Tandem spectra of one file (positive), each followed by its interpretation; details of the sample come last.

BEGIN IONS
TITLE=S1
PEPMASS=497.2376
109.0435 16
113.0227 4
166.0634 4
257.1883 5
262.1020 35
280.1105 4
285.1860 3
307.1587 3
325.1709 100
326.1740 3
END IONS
Ion formula C25H37O10+; adduct and structure open. A better scan would help confirm this. Much of the strong signal is not assigned to this ion. Retention 3.8 min.

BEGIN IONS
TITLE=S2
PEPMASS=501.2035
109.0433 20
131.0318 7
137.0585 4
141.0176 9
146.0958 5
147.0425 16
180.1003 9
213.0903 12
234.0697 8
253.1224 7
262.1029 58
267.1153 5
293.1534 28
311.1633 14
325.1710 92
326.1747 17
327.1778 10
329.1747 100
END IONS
Ion C26H30FN2O7+, likely [M+H]+ of C26H29FN2O7; structure open. A better scan would help confirm this. Retention 3.9 min.
Assigned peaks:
- 109.0433 C7H6F+
- 137.0585 C8H9O2+
- 147.0425 C9H7O2+
- 180.1003 C10H14NO2+
- 234.0697 C16H9FN+
- 253.1224 C14H18FO3+
- 293.1534 C17H22FO3+

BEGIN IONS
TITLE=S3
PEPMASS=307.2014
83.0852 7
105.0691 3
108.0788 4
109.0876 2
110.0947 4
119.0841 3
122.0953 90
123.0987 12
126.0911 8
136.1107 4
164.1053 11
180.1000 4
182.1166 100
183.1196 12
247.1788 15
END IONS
Ion formula probably C17H27N2O3+. Retention 4.3 min.
Assigned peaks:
- 83.0852 C6H11+
- 122.0953 C8H12N+
- 126.0911 C7H12NO+
- 164.1053 C10H14NO+
- 180.1000 C10H14NO2+
- 182.1166 C10H16NO2+
- 247.1788 C15H23N2O+ loss of C2H4O2

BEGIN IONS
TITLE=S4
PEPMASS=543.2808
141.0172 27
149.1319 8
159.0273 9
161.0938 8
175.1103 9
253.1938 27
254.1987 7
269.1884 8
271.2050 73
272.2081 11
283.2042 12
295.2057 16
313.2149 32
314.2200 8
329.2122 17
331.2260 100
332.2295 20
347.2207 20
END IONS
Ion formula probably C27H43O11+. A better scan would help confirm this. Retention 3.9 min.

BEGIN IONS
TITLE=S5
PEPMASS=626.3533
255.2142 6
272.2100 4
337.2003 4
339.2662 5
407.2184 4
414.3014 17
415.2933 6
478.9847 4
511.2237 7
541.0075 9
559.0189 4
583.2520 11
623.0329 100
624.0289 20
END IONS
Ion formula C32H52NO11+; adduct and structure open. Much of the strong signal is not assigned to this ion. Retention 4.8 min.

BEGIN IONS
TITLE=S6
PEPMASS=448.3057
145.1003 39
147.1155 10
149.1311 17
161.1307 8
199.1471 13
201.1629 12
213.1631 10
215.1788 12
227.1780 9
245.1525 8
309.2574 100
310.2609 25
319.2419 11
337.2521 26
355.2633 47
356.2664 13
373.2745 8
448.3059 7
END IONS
Ion formula C26H42NO5+; adduct and structure open. Retention 5.0 min.

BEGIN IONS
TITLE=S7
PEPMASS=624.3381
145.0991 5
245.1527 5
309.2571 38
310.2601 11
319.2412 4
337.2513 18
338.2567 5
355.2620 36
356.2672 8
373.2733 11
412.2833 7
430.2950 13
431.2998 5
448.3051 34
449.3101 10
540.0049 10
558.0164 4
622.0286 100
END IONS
Ion formula probably C32H50NO11+. Retention 4.5 min.

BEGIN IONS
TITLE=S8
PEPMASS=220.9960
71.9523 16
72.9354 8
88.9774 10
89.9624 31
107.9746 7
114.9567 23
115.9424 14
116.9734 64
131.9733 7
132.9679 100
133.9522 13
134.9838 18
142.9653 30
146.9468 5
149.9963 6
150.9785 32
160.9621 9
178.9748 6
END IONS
Reads as inorganic or metal-containing ion. Retention 12.4 min.

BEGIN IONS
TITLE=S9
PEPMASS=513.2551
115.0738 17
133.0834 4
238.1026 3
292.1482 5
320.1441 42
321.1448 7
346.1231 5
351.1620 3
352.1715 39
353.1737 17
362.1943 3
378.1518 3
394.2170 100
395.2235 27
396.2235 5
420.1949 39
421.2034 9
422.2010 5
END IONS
Ion C32H34FN2O3+, likely [M+H]+ of C32H33FN2O3; structure open. Retention 7.2 min.

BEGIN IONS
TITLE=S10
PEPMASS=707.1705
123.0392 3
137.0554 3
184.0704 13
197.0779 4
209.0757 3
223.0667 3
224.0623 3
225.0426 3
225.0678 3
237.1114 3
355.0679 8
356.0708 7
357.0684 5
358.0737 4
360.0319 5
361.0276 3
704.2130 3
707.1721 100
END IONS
Reads as siloxane background ion. A better scan would help confirm this. Retention 9.3 min.

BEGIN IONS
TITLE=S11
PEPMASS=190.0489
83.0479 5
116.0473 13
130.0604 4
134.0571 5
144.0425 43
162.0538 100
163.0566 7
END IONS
[M+H]+ of C10H7NO3, probably Kynurenic acid, O=C(O)c1cc(=O)c2ccccc2[nH]1. Retention 1.0 min.
Chance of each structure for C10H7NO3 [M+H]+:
- Kynurenic acid, O=C(O)c1cc(=O)c2ccccc2[nH]1 (0.79)
- 8-hydroxy-2-quinolinecarboxylic acid, O=C(O)c1ccc2cccc(O)c2n1 (0.05)
- other (0.16)
Assigned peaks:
- 144.0425 C9H6NO+ loss of CH2O2
- 162.0538 C9H8NO2+ loss of CO

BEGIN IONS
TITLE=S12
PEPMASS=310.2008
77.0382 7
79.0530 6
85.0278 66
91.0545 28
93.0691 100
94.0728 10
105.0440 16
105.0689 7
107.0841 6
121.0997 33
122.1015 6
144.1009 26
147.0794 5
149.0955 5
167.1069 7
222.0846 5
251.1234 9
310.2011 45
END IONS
A weak lead: CAR 10:3, C17H27NO4, [M+H]+. Retention 3.7 min.
Assigned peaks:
- 77.0382 C6H5+
- 79.0530 C6H7+
- 85.0278 C4H5O2+
- 91.0545 C7H7+
- 93.0691 C7H9+
- 105.0689 C8H9+
- 107.0841 C8H11+
- 121.0997 C9H13+
- 144.1009 C7H14NO2+
- 147.0794 C10H11O+
- 149.0955 C10H13O+
- 310.2011 C17H28NO4+ (precursor)

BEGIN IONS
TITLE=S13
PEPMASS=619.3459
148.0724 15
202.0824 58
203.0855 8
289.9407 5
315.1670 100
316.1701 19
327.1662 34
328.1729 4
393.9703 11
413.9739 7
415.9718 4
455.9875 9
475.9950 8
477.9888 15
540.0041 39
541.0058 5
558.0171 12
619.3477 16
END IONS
[M+Na]+ of C33H48N4O6, probably Stercobilinogen, CCC1C(=O)NC(Cc2[nH]c(Cc3[nH]c(CC4NC(=O)C(C)C4CC)c(C)c3CCC(=O)O)c(CCC(=O)O)c2C)C1C. Retention 5.3 min.
Chance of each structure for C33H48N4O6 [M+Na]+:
- Stercobilinogen, CCC1C(=O)NC(Cc2[nH]c(Cc3[nH]c(CC4NC(=O)C(C)C4CC)c(C)c3CCC(=O)O)c(CCC(=O)O)c2C)C1C (0.70)
- other (0.30)
Assigned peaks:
- 148.0724 C7H11NNaO+
- 202.0824 C10H13NNaO2+
- 328.1729 C16H26NO6+
- 619.3477 C33H48N4NaO6+ (precursor)

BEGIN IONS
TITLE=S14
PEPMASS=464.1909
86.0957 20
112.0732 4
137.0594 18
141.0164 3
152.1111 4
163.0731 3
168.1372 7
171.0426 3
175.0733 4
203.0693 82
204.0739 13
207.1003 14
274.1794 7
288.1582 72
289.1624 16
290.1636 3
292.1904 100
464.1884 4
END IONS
Ion C23H30NO9+, likely [M+H]+ of C23H29NO9; structure open. Retention 3.9 min.
Chance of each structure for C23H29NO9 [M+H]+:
- COc1cc(C=CC=CC(=O)N2CCCCC2)ccc1OC1OC(C(=O)O)C(O)C(O)C1O (in silico) (0.22)
- other (0.78)
Assigned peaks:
- 86.0957 C5H12N+
- 137.0594 C8H9O2+
- 168.1372 C10H18NO+
- 175.0733 C11H11O2+
- 203.0693 C12H11O3+
- 207.1003 C12H15O3+
- 274.1794 C17H24NO2+
- 288.1582 C17H22NO3+
- 464.1884 C23H30NO9+ (precursor)

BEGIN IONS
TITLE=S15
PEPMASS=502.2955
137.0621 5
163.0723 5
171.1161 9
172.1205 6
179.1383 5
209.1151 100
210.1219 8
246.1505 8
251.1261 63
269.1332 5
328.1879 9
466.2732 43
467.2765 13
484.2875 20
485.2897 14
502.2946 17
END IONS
Precursor loses 2 H2O to 466.2732. By mass alone: 171.1161 C13H15+. Retention 4.7 min.

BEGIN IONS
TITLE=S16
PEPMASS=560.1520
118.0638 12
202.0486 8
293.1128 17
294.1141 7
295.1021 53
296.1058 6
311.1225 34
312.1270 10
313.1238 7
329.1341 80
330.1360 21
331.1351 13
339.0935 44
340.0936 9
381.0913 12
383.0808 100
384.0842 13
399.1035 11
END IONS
Formula candidates: C28H27NNaO10+ (100% of fragment height). By mass alone: 118.0638 C8H8N+. Retention 1.4 min.

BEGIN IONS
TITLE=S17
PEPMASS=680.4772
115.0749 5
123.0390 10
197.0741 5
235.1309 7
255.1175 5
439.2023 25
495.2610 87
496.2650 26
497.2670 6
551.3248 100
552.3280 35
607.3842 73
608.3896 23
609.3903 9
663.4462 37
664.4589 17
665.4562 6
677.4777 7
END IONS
[M+NH4]+ of C42H63O4P, probably Tris(2,4-di-tert-butylphenyl)phosphate, CC(C)(C)c1ccc(OP(=O)(Oc2ccc(C(C)(C)C)cc2C(C)(C)C)Oc2ccc(C(C)(C)C)cc2C(C)(C)C)c(C(C)(C)C)c1. Retention 10.9 min.
Chance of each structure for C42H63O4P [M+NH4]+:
- Tris(2,4-di-tert-butylphenyl)phosphate, CC(C)(C)c1ccc(OP(=O)(Oc2ccc(C(C)(C)C)cc2C(C)(C)C)Oc2ccc(C(C)(C)C)cc2C(C)(C)C)c(C(C)(C)C)c1 (0.74)
- other (0.26)
Assigned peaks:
- 495.2610 C30H40O4P+
- 551.3248 C34H48O4P+
- 607.3842 C38H56O4P+ loss of C4H11N
- 663.4462 C42H64O4P+ loss of NH3
- 664.4589 C42H65O4P+•

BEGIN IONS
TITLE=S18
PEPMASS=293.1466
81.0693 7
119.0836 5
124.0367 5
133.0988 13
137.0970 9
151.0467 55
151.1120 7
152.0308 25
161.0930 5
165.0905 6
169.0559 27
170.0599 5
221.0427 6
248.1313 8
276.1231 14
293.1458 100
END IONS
Ion C13H22N2NaO4+, likely [M+Na]+ of C13H22N2O4; structure open. Likely class: Carboxylic acids and derivatives. A better scan would help confirm this. Retention 3.4 min.
Assigned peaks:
- 81.0693 C6H9+
- 119.0836 C9H11+
- 124.0367 C4H7NNaO2+
- 151.0467 C5H8N2NaO2+
- 152.0308 C5H7NNaO3+
- 161.0930 C9H14NaO+
- 165.0905 C10H13O2+
- 293.1458 C13H22N2NaO4+ (precursor)

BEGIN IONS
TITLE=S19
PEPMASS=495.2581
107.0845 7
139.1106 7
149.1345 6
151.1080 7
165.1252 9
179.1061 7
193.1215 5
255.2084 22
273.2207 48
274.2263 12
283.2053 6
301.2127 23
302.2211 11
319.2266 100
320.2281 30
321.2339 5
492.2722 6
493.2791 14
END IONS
Ion formula probably C26H39O9+. This ion alone may not settle the call. Retention 5.0 min.

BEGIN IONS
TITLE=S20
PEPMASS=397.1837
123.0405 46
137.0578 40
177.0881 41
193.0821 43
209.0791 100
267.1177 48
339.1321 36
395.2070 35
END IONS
Ion C18H30NaO8+, likely [M+Na]+ of C18H30O8; structure open. A better scan would help confirm this. Retention 10.8 min.
Assigned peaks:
- 123.0405 C5H8NaO2+
- 137.0578 C8H9O2+
- 177.0881 C9H14NaO2+
- 193.0821 C9H14NaO3+
- 209.0791 C11H13O4+
- 267.1177 C12H20NaO5+

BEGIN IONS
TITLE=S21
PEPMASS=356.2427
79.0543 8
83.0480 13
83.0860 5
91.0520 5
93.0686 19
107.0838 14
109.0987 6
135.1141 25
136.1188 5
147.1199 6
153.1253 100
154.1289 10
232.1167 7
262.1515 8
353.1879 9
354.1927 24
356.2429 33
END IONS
Ion formula probably C19H34NO5+. A better scan would help confirm this. Retention 4.5 min.
Assigned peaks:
- 79.0543 C6H7+
- 83.0480 C5H7O+
- 93.0686 C7H9+
- 107.0838 C8H11+
- 153.1253 C10H17O+
- 232.1167 C10H18NO5+
- 356.2429 C19H34NO5+ (precursor)

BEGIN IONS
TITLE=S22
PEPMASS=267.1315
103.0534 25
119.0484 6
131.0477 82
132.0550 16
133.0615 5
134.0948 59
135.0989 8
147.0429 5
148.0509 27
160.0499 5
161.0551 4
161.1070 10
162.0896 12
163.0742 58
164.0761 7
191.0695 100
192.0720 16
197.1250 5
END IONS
By mass alone: 134.0948 C9H12N+, 103.0534 C8H7+. Retention 3.2 min.

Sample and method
Sample origin: Homo sapiens
Instrument: maXis
This injection: material: urine; treatment: storage in freezer for 1 month
Data set: Urine Storage Study 5.16.22
Tags: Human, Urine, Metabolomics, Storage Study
